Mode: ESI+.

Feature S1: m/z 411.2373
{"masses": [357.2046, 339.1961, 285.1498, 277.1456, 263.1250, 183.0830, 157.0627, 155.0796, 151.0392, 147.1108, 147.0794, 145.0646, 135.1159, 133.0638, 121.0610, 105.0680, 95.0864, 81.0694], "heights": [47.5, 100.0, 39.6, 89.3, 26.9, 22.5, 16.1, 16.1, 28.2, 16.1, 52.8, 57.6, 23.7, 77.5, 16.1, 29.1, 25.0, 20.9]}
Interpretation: Mass differences fit 3 H2O to 357.2046. Small ions: 135.1159 C10H15+, 81.0694 C6H9+. No confident formula. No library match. RT = 3.1 min

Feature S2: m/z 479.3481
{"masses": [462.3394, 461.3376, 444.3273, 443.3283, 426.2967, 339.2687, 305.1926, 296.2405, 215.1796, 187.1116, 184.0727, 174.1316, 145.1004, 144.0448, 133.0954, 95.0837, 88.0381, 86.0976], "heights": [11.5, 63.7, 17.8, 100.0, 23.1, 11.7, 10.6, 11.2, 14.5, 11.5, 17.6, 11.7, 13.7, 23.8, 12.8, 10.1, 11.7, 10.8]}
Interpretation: Tentative composition C27H47N2O5+. RT = 3.2 min.
Annotated peaks: 88.0381 C3H6NO2+; 144.0448 C9H6NO+; 145.1004 C11H13+; 184.0727 C9H12O4+•; 187.1116 C13H15O+; 215.1796 C16H23+; 339.2687 C24H35O+; 426.2967 C27H40NO3+ loss of 2 H2O + NH3; 443.3283 C27H43N2O3+ loss of 2 H2O; 461.3376 C27H45N2O4+ loss of H2O

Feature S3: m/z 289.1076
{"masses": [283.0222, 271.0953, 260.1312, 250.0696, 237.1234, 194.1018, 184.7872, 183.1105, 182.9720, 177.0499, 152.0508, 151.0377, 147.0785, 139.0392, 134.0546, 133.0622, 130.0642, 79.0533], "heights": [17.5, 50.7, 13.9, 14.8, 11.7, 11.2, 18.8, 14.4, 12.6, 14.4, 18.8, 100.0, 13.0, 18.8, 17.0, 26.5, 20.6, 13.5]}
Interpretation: Tentative composition C16H17O5+. Some main peaks are unassigned, so the spectrum may be mixed. RT = 3.2 min

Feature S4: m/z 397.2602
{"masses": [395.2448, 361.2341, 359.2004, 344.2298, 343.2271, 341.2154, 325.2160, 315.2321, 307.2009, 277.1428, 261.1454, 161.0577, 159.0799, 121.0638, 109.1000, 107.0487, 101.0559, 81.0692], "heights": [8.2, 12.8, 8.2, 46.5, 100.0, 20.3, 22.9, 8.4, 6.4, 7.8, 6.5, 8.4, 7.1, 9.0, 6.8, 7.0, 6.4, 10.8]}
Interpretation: Mass differences fit 3 H2O to 343.2271. Small ions: 81.0692 C6H9+. No confident formula. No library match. RT = 3.5 min

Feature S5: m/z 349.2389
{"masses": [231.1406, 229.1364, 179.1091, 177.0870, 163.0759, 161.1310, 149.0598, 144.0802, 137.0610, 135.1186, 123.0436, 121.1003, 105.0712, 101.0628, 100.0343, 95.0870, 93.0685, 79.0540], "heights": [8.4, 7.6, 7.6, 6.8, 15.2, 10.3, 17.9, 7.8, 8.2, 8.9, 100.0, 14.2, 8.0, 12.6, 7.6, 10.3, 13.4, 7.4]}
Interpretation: Small ions: 144.0802 C10H10N+, 121.1003 C9H13+, 79.0540 C6H7+. Candidate ion formulas, none certain: C18H37O4S+, score 0.09. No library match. RT = 3.7 min

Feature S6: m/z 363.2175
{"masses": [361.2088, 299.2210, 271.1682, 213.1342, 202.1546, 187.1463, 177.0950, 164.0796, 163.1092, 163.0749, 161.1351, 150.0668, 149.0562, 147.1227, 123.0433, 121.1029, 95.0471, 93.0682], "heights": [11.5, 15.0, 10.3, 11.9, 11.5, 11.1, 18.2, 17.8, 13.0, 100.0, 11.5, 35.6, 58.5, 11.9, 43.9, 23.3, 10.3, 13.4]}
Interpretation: Tentative composition C21H31O5+. RT = 3.7 min

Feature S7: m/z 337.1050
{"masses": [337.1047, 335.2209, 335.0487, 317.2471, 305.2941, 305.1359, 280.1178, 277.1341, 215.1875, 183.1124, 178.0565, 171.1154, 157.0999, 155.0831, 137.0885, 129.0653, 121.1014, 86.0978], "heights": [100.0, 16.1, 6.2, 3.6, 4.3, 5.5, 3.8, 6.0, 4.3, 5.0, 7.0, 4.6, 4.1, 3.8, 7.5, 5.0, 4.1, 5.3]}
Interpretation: Small ions: 129.0653 C5H9N2O2+, 121.1014 C9H13+. No confident formula. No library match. RT = 4.3 min

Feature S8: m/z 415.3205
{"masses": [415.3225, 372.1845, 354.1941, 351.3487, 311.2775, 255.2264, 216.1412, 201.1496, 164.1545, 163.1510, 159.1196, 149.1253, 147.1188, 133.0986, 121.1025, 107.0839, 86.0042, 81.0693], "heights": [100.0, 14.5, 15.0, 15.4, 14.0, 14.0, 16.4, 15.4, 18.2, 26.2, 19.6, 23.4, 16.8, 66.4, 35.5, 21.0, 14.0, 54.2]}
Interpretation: Composition C27H43O3+; not identified further. Some main peaks are unassigned, so the spectrum may be mixed. RT = 4.5 min

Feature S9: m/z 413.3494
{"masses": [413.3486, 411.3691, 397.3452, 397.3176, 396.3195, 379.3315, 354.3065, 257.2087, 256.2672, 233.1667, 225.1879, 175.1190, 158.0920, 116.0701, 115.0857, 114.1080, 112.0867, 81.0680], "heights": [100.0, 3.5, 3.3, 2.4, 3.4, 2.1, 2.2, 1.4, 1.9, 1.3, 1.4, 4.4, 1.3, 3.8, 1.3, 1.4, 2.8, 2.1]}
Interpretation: [M+H]+ of C22H44N4O3; a weak lead is C16:0 N-Acyl Arginine, CCCCCCCCCCCCCCCC(=O)NC(CCCN=C(N)N)C(=O)O or something close to it. RT = 4.6 min

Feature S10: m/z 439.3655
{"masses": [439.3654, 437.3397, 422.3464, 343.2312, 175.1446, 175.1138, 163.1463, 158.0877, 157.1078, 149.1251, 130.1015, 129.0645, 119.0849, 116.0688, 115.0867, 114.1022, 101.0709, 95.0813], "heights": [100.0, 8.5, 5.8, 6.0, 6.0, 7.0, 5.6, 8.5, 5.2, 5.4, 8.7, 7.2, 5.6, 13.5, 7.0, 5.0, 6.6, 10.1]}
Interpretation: Small ions: 119.0849 C9H11+, 115.0867 C5H11N2O+, 101.0709 C4H9N2O+. No confident formula. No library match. RT = 4.9 min

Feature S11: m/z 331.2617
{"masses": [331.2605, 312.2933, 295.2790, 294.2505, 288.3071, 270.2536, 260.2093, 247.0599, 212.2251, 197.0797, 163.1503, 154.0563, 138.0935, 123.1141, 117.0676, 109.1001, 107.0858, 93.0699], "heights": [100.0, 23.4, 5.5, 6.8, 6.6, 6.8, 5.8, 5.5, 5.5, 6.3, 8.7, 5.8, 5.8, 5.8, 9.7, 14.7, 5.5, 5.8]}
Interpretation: Small ions: 107.0858 C8H11+, 93.0699 C7H9+. No confident formula. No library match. RT = 5.1 min

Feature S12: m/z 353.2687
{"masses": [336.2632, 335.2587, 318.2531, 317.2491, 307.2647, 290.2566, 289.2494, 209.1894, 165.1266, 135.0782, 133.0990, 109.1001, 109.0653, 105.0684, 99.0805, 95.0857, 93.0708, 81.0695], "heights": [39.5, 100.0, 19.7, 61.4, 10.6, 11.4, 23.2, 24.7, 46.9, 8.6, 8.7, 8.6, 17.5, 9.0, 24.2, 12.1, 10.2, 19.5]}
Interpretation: Ion C21H37O4+, likely [M+H]+ of C21H36O4; structure open. RT = 5.2 min.
Annotated peaks: 81.0695 C6H9+; 95.0857 C7H11+; 99.0805 C6H11O+; 109.0653 C7H9O+; 109.1001 C8H13+; 165.1266 C11H17O+; 209.1894 C14H25O+; 335.2587 C21H35O3+ loss of H2O

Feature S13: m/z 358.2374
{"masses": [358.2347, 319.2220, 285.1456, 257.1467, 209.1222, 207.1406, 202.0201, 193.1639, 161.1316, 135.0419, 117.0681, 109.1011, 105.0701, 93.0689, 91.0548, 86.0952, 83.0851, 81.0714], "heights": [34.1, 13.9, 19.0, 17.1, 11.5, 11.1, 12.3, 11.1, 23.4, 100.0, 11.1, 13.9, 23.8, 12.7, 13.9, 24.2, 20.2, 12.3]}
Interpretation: Ion C22H32NO3+, likely [M+H]+ of C22H31NO3; structure open. Some main peaks are unassigned, so the spectrum may be mixed. RT = 5.4 min

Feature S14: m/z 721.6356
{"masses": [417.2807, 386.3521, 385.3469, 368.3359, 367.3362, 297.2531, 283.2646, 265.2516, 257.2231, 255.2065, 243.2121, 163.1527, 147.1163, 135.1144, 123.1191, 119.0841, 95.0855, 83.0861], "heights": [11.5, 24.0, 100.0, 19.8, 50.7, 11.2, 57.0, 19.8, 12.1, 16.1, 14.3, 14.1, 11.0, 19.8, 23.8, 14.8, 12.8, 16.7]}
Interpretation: Tentative composition C45H85O6+. RT = 5.5 min

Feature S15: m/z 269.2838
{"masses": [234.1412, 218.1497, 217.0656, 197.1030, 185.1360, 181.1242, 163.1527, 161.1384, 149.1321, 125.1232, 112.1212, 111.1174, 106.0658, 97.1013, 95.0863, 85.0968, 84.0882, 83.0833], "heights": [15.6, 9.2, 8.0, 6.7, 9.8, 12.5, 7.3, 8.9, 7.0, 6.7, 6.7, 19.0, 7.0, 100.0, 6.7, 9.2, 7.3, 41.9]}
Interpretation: Ion C18H37O+, likely [M+H]+ of C18H36O; structure open. RT = 5.8 min.
Annotated peaks: 95.0863 C7H11+; 97.1013 C7H13+; 111.1174 C8H15+

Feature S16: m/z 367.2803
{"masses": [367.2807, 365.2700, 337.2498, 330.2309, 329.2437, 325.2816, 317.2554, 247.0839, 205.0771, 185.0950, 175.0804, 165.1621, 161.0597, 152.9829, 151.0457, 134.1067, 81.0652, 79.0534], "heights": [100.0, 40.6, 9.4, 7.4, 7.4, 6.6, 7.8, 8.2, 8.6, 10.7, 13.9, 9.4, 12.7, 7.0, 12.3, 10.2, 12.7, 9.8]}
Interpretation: Tentative composition C20H40NaO4+. This ion alone may not settle the call. RT = 5.8 min

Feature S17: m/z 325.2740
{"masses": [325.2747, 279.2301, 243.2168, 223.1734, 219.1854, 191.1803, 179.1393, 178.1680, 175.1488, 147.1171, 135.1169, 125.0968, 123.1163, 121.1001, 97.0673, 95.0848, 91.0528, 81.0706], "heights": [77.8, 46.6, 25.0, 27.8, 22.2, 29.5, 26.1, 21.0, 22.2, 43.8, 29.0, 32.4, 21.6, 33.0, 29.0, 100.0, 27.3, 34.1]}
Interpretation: Tentative composition C20H37O3+. RT = 5.9 min

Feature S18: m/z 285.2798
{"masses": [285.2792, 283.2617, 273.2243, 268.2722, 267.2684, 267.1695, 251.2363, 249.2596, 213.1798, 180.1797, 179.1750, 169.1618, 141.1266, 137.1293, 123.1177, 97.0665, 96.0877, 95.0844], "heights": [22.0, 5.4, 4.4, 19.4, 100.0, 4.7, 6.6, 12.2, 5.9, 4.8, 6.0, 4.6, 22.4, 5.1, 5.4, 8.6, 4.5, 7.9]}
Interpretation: Tentative composition C18H37O2+. RT = 6.0 min.
Annotated peaks: 95.0844 C7H11+; 141.1266 C9H17O+; 251.2363 C17H31O+ loss of CH6O; 267.2684 C18H35O+ loss of H2O; 285.2792 precursor

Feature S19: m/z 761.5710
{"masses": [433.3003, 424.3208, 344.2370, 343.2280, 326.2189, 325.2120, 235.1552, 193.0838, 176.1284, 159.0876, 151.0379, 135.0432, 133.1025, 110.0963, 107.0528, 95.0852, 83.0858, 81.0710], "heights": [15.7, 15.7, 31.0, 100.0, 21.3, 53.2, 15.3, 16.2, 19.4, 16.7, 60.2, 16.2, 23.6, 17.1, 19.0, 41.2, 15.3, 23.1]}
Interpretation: Small ions: 110.0963 C7H12N+, 95.0852 C7H11+, 83.0858 C6H11+. No confident formula. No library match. RT = 6.5 min

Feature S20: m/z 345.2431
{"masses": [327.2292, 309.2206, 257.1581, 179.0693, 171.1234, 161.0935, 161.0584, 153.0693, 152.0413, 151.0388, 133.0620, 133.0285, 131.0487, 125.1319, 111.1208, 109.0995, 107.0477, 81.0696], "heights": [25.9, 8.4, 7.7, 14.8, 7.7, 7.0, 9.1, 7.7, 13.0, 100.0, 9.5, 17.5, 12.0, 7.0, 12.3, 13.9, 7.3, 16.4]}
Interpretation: Ion C22H33O3+, likely [M+H]+ of C22H32O3; structure open. RT = 6.9 min.
Annotated peaks: 81.0696 C6H9+; 125.1319 C9H17+; 131.0487 C9H7O+; 133.0285 C8H5O2+; 151.0388 C8H7O3+; 153.0693 C12H9+; 161.0584 C10H9O2+; 179.0693 C10H11O3+; 309.2206 C22H29O+ loss of 2 H2O; 327.2292 C22H31O2+ loss of H2O
Chance of each structure: anacardic acid diene, CCCC=CCC=CCCCCCCCc1cccc(O)c1C(=O)O as [M+H]+, p=0.22; 6-((Z)-14-hydroxypentadec-8-en-1-yl)salicylic acid, CC(O)CCCCC=CCCCCCCCc1cccc(O)c1C(=O)O as [M+H-H2O]+, p=0.06; 2-hydroxy-6-pentadec-8-ynylbenzoic acid, CCCCCCC#CCCCCCCCc1cccc(O)c1C(=O)O as [M+H]+, p=0.03; other, p=0.69

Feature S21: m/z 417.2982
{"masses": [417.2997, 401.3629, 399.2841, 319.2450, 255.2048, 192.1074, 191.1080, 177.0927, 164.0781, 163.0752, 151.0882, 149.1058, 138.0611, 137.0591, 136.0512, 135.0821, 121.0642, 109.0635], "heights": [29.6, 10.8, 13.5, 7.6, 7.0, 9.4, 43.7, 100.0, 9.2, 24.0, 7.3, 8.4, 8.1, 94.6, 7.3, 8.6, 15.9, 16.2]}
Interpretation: Tentative composition C26H41O4+. RT = 7.0 min

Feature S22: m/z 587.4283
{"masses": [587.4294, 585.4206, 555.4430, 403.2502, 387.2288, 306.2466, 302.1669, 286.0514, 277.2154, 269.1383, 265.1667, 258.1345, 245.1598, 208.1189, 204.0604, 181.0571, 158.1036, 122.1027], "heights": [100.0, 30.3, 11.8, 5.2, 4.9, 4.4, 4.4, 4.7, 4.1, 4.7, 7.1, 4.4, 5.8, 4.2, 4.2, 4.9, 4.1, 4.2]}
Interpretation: No confident formula. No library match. RT = 7.1 min

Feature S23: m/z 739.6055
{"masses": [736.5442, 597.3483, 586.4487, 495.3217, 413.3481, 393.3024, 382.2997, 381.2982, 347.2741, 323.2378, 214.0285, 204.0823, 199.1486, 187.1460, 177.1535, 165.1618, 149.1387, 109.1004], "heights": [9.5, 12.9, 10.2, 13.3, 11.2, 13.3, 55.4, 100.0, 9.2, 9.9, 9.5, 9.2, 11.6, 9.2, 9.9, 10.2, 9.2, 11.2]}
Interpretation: Small ions: 149.1387 C5H17N4O+, 109.1004 C8H13+. No confident formula. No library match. RT = 7.1 min

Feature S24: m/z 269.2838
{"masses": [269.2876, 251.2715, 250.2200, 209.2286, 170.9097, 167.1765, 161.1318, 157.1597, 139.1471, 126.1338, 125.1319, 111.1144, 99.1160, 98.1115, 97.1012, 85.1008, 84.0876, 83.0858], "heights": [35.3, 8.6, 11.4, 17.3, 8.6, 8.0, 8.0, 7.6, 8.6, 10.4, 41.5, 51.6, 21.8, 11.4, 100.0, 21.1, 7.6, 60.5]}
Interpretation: Composition C18H37O+; not identified further. RT = 7.5 min.
Annotated peaks: 83.0858 C6H11+; 85.1008 C6H13+; 97.1012 C7H13+; 99.1160 C7H15+; 125.1319 C9H17+; 139.1471 C10H19+; 251.2715 C18H35+ loss of H2O

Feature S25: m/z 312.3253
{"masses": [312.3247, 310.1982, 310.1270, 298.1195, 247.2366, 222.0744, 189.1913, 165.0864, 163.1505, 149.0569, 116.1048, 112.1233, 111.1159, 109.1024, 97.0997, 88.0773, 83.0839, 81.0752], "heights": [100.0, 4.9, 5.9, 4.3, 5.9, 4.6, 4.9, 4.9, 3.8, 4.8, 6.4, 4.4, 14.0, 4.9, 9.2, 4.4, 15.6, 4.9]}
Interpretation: Tentative composition C20H42NO+. RT = 7.6 min

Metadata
Organism or sample type: Homo sapiens
MS platform: maXis
Method: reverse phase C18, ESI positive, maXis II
Clinical group: liver cirrhosis
Material: feces
Extract: methanol-water (1:1)
Study: twin study
Repository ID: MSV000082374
